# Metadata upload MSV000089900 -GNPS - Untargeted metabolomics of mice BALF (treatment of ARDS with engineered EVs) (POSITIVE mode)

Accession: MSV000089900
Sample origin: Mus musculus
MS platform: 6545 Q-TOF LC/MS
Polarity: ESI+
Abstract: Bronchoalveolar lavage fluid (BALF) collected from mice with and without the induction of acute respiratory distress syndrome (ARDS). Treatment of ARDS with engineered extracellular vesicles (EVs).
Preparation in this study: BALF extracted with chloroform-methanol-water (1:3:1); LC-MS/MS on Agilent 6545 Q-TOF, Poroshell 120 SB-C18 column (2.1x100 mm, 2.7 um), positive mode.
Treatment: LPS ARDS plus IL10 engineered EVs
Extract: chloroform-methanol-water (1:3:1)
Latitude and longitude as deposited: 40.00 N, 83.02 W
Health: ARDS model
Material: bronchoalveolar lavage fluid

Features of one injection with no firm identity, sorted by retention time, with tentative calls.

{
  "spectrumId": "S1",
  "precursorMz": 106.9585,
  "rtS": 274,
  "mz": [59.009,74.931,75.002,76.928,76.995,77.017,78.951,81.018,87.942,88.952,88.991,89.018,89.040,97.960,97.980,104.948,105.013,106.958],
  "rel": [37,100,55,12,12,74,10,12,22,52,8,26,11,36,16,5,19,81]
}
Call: Losses from the precursor: CH4O to 74.931. No formula scored well. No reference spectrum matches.

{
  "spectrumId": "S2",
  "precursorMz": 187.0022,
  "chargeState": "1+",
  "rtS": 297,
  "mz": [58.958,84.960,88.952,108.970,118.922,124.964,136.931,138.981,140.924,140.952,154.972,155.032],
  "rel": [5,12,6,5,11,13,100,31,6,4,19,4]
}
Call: Reads as inorganic or metal-containing ion. Confidence 0.80.

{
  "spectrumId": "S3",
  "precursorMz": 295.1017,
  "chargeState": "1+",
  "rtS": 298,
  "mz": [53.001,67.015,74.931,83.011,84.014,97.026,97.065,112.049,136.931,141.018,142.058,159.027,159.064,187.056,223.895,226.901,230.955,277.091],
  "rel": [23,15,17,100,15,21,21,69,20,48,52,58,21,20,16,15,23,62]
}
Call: Losses from the precursor: H2O to 277.091. Candidate ion formulas, none certain: C9H20NaO9+ 0.50. The first would be C9H20O9 as [M+Na]+. Under C9H20NaO9+: main product ions: 277.091 C9H18NaO8+, 159.027 C4H8NaO5+, 97.065 C6H9O+, 97.026 C3H6NaO2+, 83.011 C2H4NaO2+, 67.015 C2H4NaO+, 53.001 CH2NaO+. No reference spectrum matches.

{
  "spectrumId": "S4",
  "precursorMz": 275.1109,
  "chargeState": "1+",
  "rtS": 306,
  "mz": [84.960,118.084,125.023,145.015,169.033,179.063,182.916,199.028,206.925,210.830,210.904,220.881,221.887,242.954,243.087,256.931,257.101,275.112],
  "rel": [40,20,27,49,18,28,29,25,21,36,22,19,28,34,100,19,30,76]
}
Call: Losses from the precursor: H2O to 257.101. No formula scored well. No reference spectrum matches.

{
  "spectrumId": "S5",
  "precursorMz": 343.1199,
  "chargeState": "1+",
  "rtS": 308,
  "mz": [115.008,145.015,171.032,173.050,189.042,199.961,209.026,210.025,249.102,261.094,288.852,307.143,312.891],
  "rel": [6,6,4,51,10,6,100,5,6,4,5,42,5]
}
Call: Losses from the precursor: HCl to 307.143. Candidate ion formulas, none certain: C19H20ClN2O2+ 0.09. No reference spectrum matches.

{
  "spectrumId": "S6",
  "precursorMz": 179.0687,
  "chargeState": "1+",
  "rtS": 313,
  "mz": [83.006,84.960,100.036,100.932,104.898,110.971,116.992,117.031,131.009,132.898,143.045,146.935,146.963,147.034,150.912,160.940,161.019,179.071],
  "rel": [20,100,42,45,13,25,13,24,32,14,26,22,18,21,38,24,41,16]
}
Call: No formula scored well. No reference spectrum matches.

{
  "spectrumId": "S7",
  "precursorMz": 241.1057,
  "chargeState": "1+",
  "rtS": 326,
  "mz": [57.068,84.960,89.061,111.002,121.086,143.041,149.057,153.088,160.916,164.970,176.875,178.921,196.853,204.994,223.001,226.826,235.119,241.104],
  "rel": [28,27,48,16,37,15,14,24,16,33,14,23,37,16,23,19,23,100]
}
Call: No formula scored well. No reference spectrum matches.

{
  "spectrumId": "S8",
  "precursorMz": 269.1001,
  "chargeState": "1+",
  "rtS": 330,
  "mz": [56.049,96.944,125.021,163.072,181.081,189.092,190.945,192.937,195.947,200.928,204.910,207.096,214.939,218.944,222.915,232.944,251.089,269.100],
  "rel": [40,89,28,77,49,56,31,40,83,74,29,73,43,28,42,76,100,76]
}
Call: Losses from the precursor: H2O to 251.089. No formula scored well. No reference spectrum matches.

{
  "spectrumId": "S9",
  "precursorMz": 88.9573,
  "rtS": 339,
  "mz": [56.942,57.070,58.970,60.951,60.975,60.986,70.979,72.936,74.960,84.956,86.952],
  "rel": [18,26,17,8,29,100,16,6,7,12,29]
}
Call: Reads as inorganic or metal-containing ion. Confidence 0.80.

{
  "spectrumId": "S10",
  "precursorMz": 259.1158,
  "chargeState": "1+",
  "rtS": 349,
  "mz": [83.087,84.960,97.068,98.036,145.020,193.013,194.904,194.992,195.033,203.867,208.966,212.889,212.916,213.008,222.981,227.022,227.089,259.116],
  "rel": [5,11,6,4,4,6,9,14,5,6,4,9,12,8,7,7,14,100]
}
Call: Losses from the precursor: CH4O to 227.089. No formula scored well. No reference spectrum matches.

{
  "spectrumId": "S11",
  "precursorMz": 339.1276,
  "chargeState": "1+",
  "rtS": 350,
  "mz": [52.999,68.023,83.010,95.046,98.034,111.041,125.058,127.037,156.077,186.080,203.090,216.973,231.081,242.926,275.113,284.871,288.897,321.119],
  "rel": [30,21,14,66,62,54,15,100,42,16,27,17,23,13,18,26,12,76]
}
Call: Losses from the precursor: H2O to 321.119, CH2O2 + H2O to 275.113. No formula scored well. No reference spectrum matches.

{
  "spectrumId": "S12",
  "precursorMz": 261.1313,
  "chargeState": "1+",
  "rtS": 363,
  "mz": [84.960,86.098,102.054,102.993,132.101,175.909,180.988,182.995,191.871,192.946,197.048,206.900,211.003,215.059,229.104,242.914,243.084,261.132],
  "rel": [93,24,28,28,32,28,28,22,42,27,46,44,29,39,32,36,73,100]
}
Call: Losses from the precursor: CH4O to 229.104. No formula scored well. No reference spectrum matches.

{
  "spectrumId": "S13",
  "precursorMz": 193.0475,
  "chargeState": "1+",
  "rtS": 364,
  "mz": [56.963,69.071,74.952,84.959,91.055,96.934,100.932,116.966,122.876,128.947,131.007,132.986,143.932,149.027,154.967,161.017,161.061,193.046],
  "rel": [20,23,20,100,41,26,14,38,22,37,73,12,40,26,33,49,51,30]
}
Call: No formula scored well. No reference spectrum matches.

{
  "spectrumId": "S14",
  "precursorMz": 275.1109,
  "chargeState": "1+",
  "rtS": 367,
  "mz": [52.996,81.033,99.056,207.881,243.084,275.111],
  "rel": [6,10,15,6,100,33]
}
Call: Losses from the precursor: CH4O to 243.084. No formula scored well. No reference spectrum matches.

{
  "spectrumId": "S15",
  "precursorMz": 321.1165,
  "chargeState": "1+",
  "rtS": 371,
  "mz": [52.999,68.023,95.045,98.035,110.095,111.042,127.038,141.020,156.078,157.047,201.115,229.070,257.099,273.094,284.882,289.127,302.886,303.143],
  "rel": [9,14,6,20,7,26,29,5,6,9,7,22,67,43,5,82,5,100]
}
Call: Losses from the precursor: CH2O2 + H2O to 257.099. No formula scored well. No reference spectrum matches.
